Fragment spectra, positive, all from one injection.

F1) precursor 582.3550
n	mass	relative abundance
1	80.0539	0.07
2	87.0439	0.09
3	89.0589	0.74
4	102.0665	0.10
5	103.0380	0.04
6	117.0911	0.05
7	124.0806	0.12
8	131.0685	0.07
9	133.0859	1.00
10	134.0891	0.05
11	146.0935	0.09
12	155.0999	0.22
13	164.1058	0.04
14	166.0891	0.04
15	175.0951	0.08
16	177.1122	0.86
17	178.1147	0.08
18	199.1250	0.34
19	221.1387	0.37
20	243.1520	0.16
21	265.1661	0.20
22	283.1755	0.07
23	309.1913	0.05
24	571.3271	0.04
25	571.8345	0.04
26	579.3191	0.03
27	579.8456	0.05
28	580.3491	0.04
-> Fragments with one fitting formula: 133.0859 C6H13O3+, 117.0911 C6H13O2+, 89.0589 C4H9O2+, 87.0439 C4H7O2+. Possible markers: 133.0859 (polyethylene glycol unit), 89.0589 (polyethylene glycol unit). Retention time: 217 s.

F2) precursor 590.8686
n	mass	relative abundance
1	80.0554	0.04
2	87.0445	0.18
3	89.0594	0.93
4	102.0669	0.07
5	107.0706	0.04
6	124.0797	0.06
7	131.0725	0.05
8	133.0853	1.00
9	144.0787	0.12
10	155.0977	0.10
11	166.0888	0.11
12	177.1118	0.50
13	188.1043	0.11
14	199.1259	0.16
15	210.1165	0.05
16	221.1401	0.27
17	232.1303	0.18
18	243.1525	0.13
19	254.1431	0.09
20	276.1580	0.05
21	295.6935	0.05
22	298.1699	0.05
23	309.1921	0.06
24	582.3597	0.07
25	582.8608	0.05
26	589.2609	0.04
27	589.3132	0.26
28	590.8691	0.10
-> Fragments with one fitting formula: 133.0853 C6H13O3+, 89.0594 C4H9O2+. Possible markers: 133.0853 (polyethylene glycol unit), 89.0594 (polyethylene glycol unit). Retention time: 218 s.

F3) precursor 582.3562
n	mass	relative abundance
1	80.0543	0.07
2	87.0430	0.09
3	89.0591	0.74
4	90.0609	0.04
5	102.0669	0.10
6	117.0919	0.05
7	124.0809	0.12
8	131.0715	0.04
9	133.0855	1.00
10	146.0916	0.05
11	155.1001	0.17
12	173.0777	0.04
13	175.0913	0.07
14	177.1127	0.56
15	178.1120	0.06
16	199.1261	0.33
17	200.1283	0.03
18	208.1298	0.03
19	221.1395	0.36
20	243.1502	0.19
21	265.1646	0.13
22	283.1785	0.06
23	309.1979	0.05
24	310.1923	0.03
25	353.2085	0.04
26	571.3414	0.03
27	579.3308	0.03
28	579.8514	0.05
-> Fragments with one fitting formula: 133.0855 C6H13O3+, 89.0591 C4H9O2+. Possible markers: 133.0855 (polyethylene glycol unit), 89.0591 (polyethylene glycol unit). Retention time: 218 s.

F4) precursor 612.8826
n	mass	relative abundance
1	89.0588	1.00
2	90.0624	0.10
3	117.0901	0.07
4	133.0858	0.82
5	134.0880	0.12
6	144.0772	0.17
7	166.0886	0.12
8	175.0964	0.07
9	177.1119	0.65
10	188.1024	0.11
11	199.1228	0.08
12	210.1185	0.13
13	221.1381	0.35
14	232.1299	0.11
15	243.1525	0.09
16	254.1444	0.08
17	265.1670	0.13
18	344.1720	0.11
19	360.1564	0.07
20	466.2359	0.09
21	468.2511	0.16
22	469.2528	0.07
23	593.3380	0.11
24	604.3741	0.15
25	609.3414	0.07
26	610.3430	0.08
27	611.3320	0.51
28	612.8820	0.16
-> Fragments with one fitting formula: 133.0858 C6H13O3+. Possible markers: 133.0858 (polyethylene glycol unit). Retention time: 219 s.

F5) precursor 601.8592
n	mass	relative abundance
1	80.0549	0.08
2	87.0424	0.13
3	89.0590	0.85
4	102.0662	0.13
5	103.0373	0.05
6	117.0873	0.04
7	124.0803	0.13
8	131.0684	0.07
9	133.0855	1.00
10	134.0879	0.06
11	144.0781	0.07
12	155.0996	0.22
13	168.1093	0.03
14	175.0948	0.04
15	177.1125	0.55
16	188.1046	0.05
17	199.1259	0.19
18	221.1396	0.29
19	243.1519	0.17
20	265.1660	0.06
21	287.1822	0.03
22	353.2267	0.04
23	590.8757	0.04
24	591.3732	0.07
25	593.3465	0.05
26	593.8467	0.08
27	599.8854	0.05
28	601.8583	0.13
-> Fragments with one fitting formula: 133.0855 C6H13O3+, 102.0662 C3H8N3O+, 89.0590 C4H9O2+. Possible markers: 133.0855 (polyethylene glycol unit), 89.0590 (polyethylene glycol unit). Retention time: 219 s.

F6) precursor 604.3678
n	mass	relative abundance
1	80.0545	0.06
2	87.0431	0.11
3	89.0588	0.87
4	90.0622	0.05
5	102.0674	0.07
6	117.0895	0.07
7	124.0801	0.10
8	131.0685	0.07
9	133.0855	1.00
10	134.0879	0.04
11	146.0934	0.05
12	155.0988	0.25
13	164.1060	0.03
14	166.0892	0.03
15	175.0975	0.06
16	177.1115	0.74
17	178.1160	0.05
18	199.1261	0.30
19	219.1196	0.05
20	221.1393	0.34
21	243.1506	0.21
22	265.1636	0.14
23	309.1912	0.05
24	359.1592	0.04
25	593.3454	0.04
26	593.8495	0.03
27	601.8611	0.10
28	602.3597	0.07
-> Best ion formula, uncertain: C30H54NO11+. This scan alone may not settle the call. Retention time: 219 s.
Peaks: 87.0431: C4H7O2+; 89.0588: C4H9O2+; 133.0855: C6H13O3+; 177.1115: C8H17O4+; 221.1393: C13H19NO2+•; 265.1636: C12H25O6+

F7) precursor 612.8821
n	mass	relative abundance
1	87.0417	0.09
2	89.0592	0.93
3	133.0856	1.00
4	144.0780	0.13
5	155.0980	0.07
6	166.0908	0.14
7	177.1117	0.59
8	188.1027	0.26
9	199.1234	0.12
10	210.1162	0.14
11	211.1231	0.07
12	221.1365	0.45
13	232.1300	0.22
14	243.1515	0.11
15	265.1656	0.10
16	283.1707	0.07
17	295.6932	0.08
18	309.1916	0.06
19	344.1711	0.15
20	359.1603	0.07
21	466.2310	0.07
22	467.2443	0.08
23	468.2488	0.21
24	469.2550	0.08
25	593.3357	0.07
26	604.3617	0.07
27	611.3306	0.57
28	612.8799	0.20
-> Fragments with one fitting formula: 133.0856 C6H13O3+, 89.0592 C4H9O2+. Possible markers: 133.0856 (polyethylene glycol unit), 89.0592 (polyethylene glycol unit). Retention time: 219 s.

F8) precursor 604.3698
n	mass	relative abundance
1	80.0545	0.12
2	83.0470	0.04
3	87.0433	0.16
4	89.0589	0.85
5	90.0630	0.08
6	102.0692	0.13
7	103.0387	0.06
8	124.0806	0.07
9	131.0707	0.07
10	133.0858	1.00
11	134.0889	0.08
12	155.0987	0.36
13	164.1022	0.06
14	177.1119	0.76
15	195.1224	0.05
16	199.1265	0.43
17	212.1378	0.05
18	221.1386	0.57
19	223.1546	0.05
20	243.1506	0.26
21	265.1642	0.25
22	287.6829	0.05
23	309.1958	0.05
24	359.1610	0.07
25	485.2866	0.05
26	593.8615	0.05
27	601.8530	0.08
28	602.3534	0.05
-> Best ion formula, uncertain: C30H54NO11+. This scan alone may not settle the call. Retention time: 220 s.
Peaks: 87.0433: C4H7O2+; 89.0589: C4H9O2+; 103.0387: C4H7O3+; 131.0707: C6H11O3+; 133.0858: C6H13O3+; 177.1119: C8H17O4+; 195.1224: C8H19O5+; 265.1642: C12H25O6+; 485.2866: C29H41O6+

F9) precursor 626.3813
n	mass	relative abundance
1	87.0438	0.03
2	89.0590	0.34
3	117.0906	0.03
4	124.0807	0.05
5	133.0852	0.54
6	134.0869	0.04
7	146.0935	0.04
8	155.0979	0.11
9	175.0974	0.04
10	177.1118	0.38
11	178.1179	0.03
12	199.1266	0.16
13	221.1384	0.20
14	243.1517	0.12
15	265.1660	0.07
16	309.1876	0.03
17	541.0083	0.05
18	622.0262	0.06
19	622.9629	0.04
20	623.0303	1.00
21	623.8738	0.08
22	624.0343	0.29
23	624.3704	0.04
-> Fragments with one fitting formula: 133.0852 C6H13O3+, 89.0590 C4H9O2+. Possible markers: 133.0852 (polyethylene glycol unit), 89.0590 (polyethylene glycol unit). Retention time: 221 s.

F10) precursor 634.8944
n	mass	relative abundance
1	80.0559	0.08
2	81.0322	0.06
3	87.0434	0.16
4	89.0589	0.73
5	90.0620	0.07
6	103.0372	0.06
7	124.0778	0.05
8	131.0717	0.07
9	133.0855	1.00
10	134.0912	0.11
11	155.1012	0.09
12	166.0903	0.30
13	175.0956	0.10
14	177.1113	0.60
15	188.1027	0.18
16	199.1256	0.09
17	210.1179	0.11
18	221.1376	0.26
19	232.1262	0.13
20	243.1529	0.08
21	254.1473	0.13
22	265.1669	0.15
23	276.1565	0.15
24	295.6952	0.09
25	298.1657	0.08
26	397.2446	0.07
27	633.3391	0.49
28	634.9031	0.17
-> Fragments with one fitting formula: 133.0855 C6H13O3+, 89.0589 C4H9O2+, 87.0434 C4H7O2+. Possible markers: 133.0855 (polyethylene glycol unit), 89.0589 (polyethylene glycol unit). Retention time: 221 s.

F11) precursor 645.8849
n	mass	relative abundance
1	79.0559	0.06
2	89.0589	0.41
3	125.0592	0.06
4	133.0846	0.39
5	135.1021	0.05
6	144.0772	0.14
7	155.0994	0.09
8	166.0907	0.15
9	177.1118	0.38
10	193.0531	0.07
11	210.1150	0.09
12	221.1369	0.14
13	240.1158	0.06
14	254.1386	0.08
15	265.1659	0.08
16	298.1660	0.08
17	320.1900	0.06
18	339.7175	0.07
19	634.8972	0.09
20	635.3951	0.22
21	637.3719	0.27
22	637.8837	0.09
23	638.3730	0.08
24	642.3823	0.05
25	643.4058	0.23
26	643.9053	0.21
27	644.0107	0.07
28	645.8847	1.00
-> Fragments with one fitting formula: 125.0592 C7H9O2+, 89.0589 C4H9O2+. Possible markers: 89.0589 (polyethylene glycol unit). Retention time: 221 s.

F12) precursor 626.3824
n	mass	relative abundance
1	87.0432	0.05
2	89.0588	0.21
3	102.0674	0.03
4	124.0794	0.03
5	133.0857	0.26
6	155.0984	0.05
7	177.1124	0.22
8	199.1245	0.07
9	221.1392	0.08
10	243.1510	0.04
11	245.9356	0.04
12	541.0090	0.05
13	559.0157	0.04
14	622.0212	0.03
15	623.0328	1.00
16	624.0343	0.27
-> Fragments with one fitting formula: 133.0857 C6H13O3+, 89.0588 C4H9O2+, 87.0432 C4H7O2+. Possible markers: 133.0857 (polyethylene glycol unit), 89.0588 (polyethylene glycol unit). Retention time: 222 s.

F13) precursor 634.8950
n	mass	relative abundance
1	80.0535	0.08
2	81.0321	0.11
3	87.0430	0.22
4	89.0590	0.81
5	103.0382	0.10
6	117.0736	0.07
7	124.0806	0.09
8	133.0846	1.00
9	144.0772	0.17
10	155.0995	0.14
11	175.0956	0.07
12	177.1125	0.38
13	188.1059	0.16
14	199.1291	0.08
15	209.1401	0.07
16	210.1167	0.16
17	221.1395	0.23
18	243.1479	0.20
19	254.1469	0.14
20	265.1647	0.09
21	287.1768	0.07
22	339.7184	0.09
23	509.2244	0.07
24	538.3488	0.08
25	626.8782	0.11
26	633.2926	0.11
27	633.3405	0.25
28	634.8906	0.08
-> Fragments with one fitting formula: 103.0382 C4H7O3+, 89.0590 C4H9O2+. Possible markers: 89.0590 (polyethylene glycol unit). Retention time: 222 s.

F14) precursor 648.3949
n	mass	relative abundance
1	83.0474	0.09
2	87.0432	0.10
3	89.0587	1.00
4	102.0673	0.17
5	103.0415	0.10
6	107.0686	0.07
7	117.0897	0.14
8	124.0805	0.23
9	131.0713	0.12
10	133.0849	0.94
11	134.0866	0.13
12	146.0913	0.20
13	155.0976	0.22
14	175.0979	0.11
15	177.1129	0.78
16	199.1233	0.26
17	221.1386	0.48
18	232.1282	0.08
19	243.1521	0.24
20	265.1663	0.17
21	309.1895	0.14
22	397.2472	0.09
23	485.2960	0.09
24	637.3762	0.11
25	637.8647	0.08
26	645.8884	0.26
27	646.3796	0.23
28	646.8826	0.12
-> Best ion formula, uncertain: C32H58NO12+. This scan alone may not settle the call. Retention time: 223 s.
Peaks: 87.0432: C4H7O2+; 89.0587: C4H9O2+; 103.0415: C7H5N+•; 117.0897: C6H13O2+; 133.0849: C6H13O3+; 175.0979: C11H13NO+•; 221.1386: C10H21O5+; 265.1663: C15H23NO3+•; 309.1895: C14H29O7+

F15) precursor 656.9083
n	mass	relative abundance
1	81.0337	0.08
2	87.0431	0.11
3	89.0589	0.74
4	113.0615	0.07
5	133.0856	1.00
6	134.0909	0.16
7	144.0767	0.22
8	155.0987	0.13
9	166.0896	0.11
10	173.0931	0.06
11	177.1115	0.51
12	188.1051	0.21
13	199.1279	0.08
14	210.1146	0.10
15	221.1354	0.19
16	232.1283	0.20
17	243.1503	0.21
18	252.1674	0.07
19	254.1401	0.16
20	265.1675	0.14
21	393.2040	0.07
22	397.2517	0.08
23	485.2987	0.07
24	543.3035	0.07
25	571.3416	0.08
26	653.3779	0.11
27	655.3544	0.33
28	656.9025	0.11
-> Fragments with one fitting formula: 144.0767 C5H10N3O2+, 133.0856 C6H13O3+, 89.0589 C4H9O2+, 81.0337 C5H5O+. Possible markers: 133.0856 (polyethylene glycol unit), 89.0589 (polyethylene glycol unit). Retention time: 223 s.

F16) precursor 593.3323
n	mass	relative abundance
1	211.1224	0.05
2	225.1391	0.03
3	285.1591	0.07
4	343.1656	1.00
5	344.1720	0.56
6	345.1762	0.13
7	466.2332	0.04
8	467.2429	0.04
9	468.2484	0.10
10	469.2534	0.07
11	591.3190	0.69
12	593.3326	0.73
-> Likely formula C33H44N4O6 ([M+H]+, ion C33H45N4O6+). Retention time: 225 s.
Peaks: 211.1224: C14H15N2+; 285.1591: C17H21N2O2+; 343.1656: C22H21N3O+•; 344.1720: C19H24N2O4+•; 466.2332: C26H32N3O5+; 467.2429: C28H35O6+; 468.2484: C26H34N3O5+; 593.3326: C33H45N4O6+ (precursor)
Ranked candidates for C33H44N4O6 [M+H]+: CCC1=C(C)C(=O)NC1CC1=NC(=Cc2[nH]c(CC3NC(=O)C(CC)C3C)c(C)c2CCC(=O)O)C(CCC(=O)O)=C1C (in silico): 12%; CCC=C(C)C(Cc1[nH]c(C=C2N=C(CC3NC(=O)C(C)=C3CC)C(C)=C2CCC(=O)O)c(CCC(=O)O)c1C)NC=O: 4%; none of these: 84%

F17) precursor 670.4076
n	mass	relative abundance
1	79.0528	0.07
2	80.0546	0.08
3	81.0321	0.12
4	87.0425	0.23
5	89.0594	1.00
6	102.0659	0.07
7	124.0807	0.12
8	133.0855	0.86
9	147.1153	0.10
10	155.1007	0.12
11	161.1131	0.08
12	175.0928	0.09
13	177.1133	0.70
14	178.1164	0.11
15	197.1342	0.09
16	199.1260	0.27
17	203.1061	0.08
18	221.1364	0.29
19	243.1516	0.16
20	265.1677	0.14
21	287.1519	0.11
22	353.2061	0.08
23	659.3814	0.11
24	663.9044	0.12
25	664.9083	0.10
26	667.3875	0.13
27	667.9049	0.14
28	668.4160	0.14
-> Fragments with one fitting formula: 133.0855 C6H13O3+, 102.0659 C3H8N3O+, 89.0594 C4H9O2+. Possible markers: 133.0855 (polyethylene glycol unit), 89.0594 (polyethylene glycol unit). Retention time: 225 s.

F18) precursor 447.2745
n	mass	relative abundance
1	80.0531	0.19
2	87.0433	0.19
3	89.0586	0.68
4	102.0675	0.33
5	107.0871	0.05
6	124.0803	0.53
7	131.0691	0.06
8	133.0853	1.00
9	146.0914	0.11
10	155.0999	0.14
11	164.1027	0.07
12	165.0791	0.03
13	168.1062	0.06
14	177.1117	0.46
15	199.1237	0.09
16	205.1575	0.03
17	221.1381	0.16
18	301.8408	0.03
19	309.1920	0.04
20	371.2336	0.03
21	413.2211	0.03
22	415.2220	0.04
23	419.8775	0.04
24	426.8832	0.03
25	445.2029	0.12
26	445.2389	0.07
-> Best ion formula, uncertain: C26H39O6+. Another ion of the same compound would help confirm this. Retention time: 225 s.
Peaks: 87.0433: C4H7O2+; 131.0691: C6H11O3+

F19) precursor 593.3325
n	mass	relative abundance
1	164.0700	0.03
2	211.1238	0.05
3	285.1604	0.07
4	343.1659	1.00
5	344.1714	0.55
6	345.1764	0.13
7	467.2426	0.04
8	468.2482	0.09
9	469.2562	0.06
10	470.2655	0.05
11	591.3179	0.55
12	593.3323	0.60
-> Likely formula C33H44N4O6 ([M+H]+, ion C33H45N4O6+). Retention time: 225 s.
Peaks: 343.1659: C22H21N3O+•; 344.1714: C19H24N2O4+•; 467.2426: C28H35O6+; 468.2482: C26H34N3O5+; 469.2562: C28H37O6+; 593.3323: C33H45N4O6+ (precursor)
Ranked candidates for C33H44N4O6 [M+H]+: CCC1=C(C)C(=O)NC1CC1=NC(=Cc2[nH]c(CC3NC(=O)C(CC)C3C)c(C)c2CCC(=O)O)C(CCC(=O)O)=C1C (in silico): 12%; CCC=C(C)C(Cc1[nH]c(C=C2N=C(CC3NC(=O)C(C)=C3CC)C(C)=C2CCC(=O)O)c(CCC(=O)O)c1C)NC=O: 4%; none of these: 84%

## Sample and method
Source: Homo sapiens
Instrument: maXis
Study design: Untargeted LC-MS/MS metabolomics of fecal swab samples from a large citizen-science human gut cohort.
Material: feces
Clinical group: healthy
Extract: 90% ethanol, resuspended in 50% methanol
Title: AmericanGut3K dataset
